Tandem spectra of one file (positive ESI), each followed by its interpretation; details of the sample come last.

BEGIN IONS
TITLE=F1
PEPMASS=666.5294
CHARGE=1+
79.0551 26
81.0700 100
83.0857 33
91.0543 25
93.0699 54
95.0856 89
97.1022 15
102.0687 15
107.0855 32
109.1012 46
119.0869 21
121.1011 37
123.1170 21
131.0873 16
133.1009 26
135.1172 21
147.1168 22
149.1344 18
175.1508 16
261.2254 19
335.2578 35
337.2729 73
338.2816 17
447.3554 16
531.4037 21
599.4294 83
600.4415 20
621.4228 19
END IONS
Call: Best ion formula, uncertain: C39H72NO7+. Estimated probability 0.56. RT = 376 s

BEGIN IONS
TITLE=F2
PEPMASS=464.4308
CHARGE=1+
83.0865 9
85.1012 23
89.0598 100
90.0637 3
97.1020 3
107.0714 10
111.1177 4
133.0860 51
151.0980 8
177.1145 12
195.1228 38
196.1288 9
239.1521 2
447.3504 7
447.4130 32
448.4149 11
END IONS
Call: Main product ions: 195.1228 C8H19O5+, 85.1012 C6H13+, 83.0865 C6H11+. Tentatively 2-[2-[2-(2-octadecoxyethoxy)ethoxy]ethoxy]ethanol, CCCCCCCCCCCCCCCCCCOCCOCCOCCOCCO or a related isomer (C26H54O5, [M+NH4]+). Estimated probability 0.66. RT = 376 s.
Ranked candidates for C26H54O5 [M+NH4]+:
- 2-[2-[2-(2-octadecoxyethoxy)ethoxy]ethoxy]ethanol, CCCCCCCCCCCCCCCCCCOCCOCCOCCOCCO 0.66
- none of these 0.34

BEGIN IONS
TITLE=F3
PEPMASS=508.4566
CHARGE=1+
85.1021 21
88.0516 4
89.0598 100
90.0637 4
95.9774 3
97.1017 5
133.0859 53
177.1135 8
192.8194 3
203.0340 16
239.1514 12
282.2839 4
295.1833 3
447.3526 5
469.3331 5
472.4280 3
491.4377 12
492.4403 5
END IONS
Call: Tentatively 2-[2-[2-[2-(2-octadecoxyethoxy)ethoxy]ethoxy]ethoxy]ethanol, CCCCCCCCCCCCCCCCCCOCCOCCOCCOCCOCCO or a related isomer (C28H58O6, [M+NH4]+). Estimated probability 0.57. RT = 377 s.
Ranked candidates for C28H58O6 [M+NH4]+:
- 2-[2-[2-[2-(2-octadecoxyethoxy)ethoxy]ethoxy]ethoxy]ethanol, CCCCCCCCCCCCCCCCCCOCCOCCOCCOCCOCCO 0.57
- none of these 0.43

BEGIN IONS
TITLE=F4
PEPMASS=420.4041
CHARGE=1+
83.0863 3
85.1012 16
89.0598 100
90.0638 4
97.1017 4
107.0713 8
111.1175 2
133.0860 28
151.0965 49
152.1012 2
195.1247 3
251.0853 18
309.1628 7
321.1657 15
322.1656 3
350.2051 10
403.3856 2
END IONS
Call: Fragment formulas: 151.0965 C6H15O4+, 85.1012 C6H13+. Tentatively 2-[2-(2-octadecoxyethoxy)ethoxy]ethanol, CCCCCCCCCCCCCCCCCCOCCOCCOCCO or a related isomer (C24H50O4, [M+NH4]+). Class: Organooxygen compounds. Estimated probability 0.63. RT = 377 s.
Ranked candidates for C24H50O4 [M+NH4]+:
- 2-[2-(2-octadecoxyethoxy)ethoxy]ethanol, CCCCCCCCCCCCCCCCCCOCCOCCOCCO 0.63
- CC(C)CCCCCCCCCCCCCCCOCCOCCOCCO (in silico) 0.03
- none of these 0.34

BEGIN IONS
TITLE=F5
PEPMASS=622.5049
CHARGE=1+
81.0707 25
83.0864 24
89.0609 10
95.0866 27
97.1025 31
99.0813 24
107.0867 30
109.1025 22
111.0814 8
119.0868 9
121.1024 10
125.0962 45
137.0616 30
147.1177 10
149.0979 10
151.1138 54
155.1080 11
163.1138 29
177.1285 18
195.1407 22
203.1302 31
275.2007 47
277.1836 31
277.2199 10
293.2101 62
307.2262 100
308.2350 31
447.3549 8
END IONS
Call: Best ion formula, uncertain: C37H68NO6+. This scan alone may not settle the call. Estimated probability 0.77. RT = 377 s

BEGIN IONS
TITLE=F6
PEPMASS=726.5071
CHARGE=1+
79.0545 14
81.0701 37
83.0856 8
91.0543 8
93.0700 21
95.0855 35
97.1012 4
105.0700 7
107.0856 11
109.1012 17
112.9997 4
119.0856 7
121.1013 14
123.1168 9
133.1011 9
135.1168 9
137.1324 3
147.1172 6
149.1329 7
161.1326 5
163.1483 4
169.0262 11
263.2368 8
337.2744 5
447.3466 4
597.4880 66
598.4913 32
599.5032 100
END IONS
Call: Best ion formula, uncertain: C38H74NNaO8P+. Another ion of the same compound would help confirm this. Estimated probability 0.81. RT = 378 s

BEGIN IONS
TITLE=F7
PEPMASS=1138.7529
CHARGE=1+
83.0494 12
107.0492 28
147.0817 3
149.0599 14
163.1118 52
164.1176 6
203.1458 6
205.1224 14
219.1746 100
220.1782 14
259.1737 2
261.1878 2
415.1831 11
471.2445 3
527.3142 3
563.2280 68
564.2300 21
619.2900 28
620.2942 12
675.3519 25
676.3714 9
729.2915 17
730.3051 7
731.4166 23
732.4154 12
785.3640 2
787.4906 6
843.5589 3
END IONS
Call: Best ion formula, uncertain: C69H104NO12+. Estimated probability 0.55. RT = 378 s.
Ranked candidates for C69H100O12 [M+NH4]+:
- CC(C)(C)c1cc(CCC(=O)OC(OC(=O)CCc2cc(C(C)(C)C)c(O)c(C(C)(C)C)c2)(OC(=O)CCc2cc(C(C)(C)C)c(O)c(C(C)(C)C)c2)OC(=O)CCc2cc(C(C)(C)C)c(O)c(C(C)(C)C)c2)cc(C(C)(C)C)c1O 0.11
- CC(C)(C)c1cc(CCC(=O)OCC(COC(=O)CCc2cc(C(C)(C)C)c(O)c(C(C)(C)C)c2)(COC(=O)CCc2cc(C(C)(C)C)c(O)c(C(C)(C)C)c2)COC(=O)CCc2cc(C(C)(C)C)c(O)c(C(C)(C)C)c2)ccc1O 0.09
- none of these 0.80

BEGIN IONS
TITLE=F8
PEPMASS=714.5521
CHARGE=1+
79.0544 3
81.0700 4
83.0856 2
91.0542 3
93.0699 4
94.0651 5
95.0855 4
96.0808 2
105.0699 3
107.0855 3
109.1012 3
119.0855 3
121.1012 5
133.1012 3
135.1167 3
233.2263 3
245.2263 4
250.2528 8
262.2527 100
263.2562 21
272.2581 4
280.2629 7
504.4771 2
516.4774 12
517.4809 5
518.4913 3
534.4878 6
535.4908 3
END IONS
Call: Assigned ions: 516.4774 C34H62NO2+, 262.2527 C18H32N+. A weak lead: HexCer 34:2;O3, C40H75NO9, [M+H]+. Estimated probability 0.52. RT = 379 s

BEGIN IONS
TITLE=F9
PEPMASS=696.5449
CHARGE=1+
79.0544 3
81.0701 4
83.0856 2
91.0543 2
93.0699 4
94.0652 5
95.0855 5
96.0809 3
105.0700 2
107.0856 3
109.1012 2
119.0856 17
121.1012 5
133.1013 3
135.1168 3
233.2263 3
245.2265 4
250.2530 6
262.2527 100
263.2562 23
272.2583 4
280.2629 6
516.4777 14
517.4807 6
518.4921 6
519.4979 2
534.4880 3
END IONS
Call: A weak lead: HexCer 34:3;O2, C40H73NO8, [M+H]+. Estimated probability 0.55. RT = 379 s

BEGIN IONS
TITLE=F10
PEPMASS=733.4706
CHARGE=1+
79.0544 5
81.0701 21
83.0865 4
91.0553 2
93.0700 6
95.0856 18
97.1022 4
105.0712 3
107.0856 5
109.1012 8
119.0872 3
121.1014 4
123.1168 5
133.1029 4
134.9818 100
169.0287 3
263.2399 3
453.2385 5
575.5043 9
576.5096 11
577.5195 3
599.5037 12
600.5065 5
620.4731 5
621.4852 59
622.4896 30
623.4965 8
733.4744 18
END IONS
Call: Low-mass fragments fit 109.1012 C8H13+, 95.0856 C7H11+, 93.0700 C7H9+, 81.0701 C6H9+, 79.0544 C6H7+. No formula scored well. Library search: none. RT = 380 s

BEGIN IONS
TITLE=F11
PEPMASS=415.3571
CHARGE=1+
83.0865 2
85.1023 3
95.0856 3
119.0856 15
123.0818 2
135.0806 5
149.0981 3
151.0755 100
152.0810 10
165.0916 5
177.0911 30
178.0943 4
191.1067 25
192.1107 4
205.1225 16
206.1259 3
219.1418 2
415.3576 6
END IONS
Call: Best ion formula, uncertain: C28H47O2+. Estimated probability 0.87. RT = 381 s.
Ranked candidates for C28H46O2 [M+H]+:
- CC(C)=CCCC(C)CCCC(C)CCCC1(C)CCc2cc(O)c(C)c(C)c2O1 0.28
- CC(C)=CCCC(C)CCCC(C)CCCC1(C)CCc2c(C)c(O)cc(C)c2O1 0.13
- none of these 0.59

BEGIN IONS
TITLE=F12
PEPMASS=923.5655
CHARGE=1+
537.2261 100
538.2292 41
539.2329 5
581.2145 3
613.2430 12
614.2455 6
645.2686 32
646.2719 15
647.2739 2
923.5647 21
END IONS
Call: Best ion formula, uncertain: C56H76N4NaO6+. Another ion of the same compound would help confirm this. Estimated probability 0.73. RT = 381 s

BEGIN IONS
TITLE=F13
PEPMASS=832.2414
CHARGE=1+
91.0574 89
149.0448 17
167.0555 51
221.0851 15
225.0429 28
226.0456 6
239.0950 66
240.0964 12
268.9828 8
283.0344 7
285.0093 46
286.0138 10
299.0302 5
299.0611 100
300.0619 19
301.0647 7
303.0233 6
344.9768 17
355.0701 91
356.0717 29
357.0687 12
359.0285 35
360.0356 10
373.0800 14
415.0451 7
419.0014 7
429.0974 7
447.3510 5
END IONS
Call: Likely siloxane background ion. Estimated probability 0.95. RT = 381 s

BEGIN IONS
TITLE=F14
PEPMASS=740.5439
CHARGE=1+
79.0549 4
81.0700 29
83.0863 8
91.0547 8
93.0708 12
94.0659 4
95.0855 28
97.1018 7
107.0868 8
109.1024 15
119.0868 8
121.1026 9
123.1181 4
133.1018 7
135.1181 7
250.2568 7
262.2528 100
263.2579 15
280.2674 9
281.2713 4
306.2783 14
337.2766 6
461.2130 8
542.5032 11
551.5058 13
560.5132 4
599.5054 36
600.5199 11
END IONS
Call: Low-mass fragments fit 133.1018 C10H13+, 97.1018 C7H13+, 95.0855 C7H11+, 93.0708 C7H9+, 91.0547 C7H7+, 83.0863 C6H11+, 81.0700 C6H9+. No formula scored well. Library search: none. RT = 382 s

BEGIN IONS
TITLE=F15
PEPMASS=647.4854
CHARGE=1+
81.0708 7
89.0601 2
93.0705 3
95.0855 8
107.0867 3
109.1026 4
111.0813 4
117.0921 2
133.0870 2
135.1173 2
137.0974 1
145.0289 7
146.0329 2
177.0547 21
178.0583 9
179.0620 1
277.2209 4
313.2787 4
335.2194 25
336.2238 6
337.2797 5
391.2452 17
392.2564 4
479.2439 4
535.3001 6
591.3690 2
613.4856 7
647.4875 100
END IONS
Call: Main product ions: 391.2452 C21H36NaO5+, 335.2194 C18H32NaO4+, 177.0547 C10H9O3+. Likely formula C37H68O7 ([M+Na]+, ion C37H68NaO7+). Estimated probability 0.73. RT = 382 s

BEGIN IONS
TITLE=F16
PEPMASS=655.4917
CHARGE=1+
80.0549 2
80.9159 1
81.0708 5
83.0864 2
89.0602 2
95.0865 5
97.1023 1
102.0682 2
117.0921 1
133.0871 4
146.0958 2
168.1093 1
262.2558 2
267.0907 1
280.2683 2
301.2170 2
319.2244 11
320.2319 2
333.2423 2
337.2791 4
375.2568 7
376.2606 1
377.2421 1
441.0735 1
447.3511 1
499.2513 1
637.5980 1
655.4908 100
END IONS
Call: Peaks explained: 319.2244 C18H32NaO3+, 95.0865 C7H11+, 81.0708 C6H9+. Best ion formula, uncertain: C39H68NaO6+. RT = 383 s

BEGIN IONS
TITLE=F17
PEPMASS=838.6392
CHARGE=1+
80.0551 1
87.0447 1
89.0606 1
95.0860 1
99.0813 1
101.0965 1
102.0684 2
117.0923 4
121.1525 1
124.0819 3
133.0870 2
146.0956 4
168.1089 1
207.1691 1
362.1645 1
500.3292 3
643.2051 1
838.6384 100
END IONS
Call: Probably HexCer 40:1;O4, C46H89NO10, as [M+Na]+. Another ion of the same compound would help confirm this. Estimated probability 0.77. RT = 383 s

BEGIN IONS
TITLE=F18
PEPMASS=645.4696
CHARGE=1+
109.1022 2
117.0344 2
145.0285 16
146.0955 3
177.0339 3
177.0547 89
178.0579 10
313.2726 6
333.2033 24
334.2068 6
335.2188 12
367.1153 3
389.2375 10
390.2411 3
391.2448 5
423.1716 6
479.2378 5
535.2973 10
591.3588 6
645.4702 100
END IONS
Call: Best ion formula, uncertain: C39H65O7+. This scan alone may not settle the call. Estimated probability 0.81. RT = 383 s.
Ranked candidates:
- COc1cc(C=CC(=O)OCCCCCCCCCCCCCCCCCCCCCCCCCC(=O)OCC(O)CO)ccc1O as [M+H-H2O]+ 0.20
- COc1cc(C=CC(=O)OCC2COC(=O)CCCCCCCCCCCCCCCCCCCCCCCCCO2)ccc1O as [M+H]+ (in silico) 0.08
- none of these 0.72

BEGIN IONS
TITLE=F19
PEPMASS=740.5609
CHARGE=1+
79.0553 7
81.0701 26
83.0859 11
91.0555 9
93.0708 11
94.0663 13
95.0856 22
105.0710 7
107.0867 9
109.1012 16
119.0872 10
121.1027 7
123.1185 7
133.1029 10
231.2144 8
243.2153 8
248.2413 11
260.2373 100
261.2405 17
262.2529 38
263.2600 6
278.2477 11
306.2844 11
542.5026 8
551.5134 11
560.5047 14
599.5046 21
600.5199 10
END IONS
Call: Low-mass fragments fit 109.1012 C8H13+, 95.0856 C7H11+, 93.0708 C7H9+, 83.0859 C6H11+, 81.0701 C6H9+. No formula scored well. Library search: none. RT = 384 s

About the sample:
Organism: Zea mays with Bacillus subtilis
Instrument: Q-Exactive
Preparation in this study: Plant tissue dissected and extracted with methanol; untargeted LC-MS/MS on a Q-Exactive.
Treatment: Bacillus subtilis inoculation
Extract: methanol
Material: corn plant tissue
Study: Corn-Bacillus Interaction V
